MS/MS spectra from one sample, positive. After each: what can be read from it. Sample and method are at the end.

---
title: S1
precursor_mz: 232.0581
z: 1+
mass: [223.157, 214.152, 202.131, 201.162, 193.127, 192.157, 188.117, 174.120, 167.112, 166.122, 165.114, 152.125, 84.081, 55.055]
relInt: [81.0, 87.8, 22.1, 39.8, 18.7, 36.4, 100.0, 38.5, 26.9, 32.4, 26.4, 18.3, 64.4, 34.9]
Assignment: Low-mass fragments fit 55.055 C4H7+. The spectrum may be mixed. Observed at 6.4 min. Energy setting: 32.

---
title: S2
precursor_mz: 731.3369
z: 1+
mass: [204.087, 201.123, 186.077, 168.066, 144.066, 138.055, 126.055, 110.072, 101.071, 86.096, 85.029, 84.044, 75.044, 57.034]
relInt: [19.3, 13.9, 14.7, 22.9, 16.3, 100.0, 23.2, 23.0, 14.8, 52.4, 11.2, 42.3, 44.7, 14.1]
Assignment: Low-mass fragments fit 168.066 C8H10NO3+, 144.066 C6H10NO3+, 138.055 C7H8NO2+, 126.055 C6H8NO2+, 110.072 C5H8N3+, 101.071 C4H9N2O+, 86.096 C5H12N+, 85.029 C4H5O2+, 84.044 C4H6NO+, 75.044 C3H7O2+, 57.034 C3H5O+. Often a marker: 110.072 (histidine immonium), 86.096 (leucine or isoleucine immonium), 84.044 (glutamate or glutamine fragment); isomers are possible. Observed at 6.4 min. Energy setting: 32.

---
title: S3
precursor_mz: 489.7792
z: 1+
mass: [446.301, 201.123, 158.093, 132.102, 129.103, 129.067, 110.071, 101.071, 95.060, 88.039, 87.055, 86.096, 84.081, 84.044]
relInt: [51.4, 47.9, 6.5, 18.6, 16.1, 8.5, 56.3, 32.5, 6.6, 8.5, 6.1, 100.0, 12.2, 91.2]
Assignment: Low-mass fragments fit 132.102 C6H14NO2+, 129.103 C6H13N2O+, 110.071 C5H8N3+, 101.071 C4H9N2O+, 95.060 C5H7N2+, 88.039 C3H6NO2+, 87.055 C3H7N2O+, 86.096 C5H12N+, 84.081 C5H10N+, 84.044 C4H6NO+. Often a marker: 110.071 (histidine immonium), 86.096 (leucine or isoleucine immonium), 84.044 (glutamate or glutamine fragment); isomers are possible. The spectrum may be mixed. Observed at 6.4 min. Energy setting: 32.

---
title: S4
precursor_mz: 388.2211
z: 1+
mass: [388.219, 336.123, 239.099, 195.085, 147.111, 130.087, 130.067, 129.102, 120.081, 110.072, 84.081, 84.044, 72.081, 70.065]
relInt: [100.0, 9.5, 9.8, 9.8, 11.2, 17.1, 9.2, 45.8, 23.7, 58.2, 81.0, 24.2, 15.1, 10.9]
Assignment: Low-mass fragments fit 130.087 C6H12NO2+, 129.102 C6H13N2O+, 120.081 C8H10N+, 110.072 C5H8N3+, 84.081 C5H10N+, 84.044 C4H6NO+, 72.081 C4H10N+, 70.065 C4H8N+. Often a marker: 120.081 (phenylalanine immonium), 110.072 (histidine immonium), 84.081 (lysine or pipecolate immonium); isomers are possible. Observed at 6.5 min. Energy setting: 32.

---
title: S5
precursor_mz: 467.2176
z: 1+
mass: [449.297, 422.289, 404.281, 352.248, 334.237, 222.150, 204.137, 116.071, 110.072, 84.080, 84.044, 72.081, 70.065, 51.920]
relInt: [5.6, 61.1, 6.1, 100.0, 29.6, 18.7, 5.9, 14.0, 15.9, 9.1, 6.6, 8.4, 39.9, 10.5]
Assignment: Low-mass fragments fit 116.071 C5H10NO2+, 110.072 C5H8N3+, 84.080 C5H10N+, 84.044 C4H6NO+, 72.081 C4H10N+, 70.065 C4H8N+. Often a marker: 110.072 (histidine immonium), 70.065 (proline immonium); isomers are possible. The spectrum may be mixed. Observed at 6.5 min. Energy setting: 32.

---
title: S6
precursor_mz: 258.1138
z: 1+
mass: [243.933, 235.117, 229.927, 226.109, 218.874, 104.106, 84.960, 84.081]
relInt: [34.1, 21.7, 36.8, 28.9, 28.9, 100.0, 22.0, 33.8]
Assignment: Low-mass fragments fit 104.106 C5H14NO+, 84.081 C5H10N+. Often a marker: 104.106 (choline), 84.081 (lysine or pipecolate immonium); isomers are possible. Observed at 6.5 min. Energy setting: 32.

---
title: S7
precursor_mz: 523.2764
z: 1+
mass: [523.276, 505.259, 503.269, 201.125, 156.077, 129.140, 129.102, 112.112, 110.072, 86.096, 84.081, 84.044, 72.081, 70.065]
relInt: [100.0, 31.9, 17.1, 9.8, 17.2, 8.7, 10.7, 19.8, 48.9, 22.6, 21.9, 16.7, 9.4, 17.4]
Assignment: Low-mass fragments fit 156.077 C6H10N3O2+, 129.102 C6H13N2O+, 112.112 C7H14N+, 110.072 C5H8N3+, 86.096 C5H12N+, 84.081 C5H10N+, 84.044 C4H6NO+, 72.081 C4H10N+, 70.065 C4H8N+. Often a marker: 110.072 (histidine immonium), 86.096 (leucine or isoleucine immonium), 84.081 (lysine or pipecolate immonium); isomers are possible. Observed at 6.5 min. Energy setting: 32.

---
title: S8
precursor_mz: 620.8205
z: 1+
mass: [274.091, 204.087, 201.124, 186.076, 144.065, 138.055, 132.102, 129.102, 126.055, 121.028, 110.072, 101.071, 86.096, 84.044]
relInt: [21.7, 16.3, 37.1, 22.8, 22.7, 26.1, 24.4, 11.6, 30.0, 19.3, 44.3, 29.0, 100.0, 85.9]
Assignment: Low-mass fragments fit 144.065 C6H10NO3+, 138.055 C7H8NO2+, 132.102 C6H14NO2+, 126.055 C6H8NO2+, 110.072 C5H8N3+, 101.071 C4H9N2O+, 86.096 C5H12N+, 84.044 C4H6NO+. Often a marker: 110.072 (histidine immonium), 86.096 (leucine or isoleucine immonium), 84.044 (glutamate or glutamine fragment); isomers are possible. The spectrum may be mixed. Observed at 6.6 min. Energy setting: 32.

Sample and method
Organism: Homo sapiens
Acquired on: Thermo Q Exactive HF-X Orbitrap
Study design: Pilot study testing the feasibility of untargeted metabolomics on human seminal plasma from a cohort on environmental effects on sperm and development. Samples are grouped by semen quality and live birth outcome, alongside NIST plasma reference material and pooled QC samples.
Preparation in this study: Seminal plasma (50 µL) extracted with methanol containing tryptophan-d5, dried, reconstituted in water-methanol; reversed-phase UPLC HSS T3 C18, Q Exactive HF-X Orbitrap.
Sample: birth outcome: Live birth; clinical group: normal semen quality; material: seminal plasma; seminal quality: NSQ
Title: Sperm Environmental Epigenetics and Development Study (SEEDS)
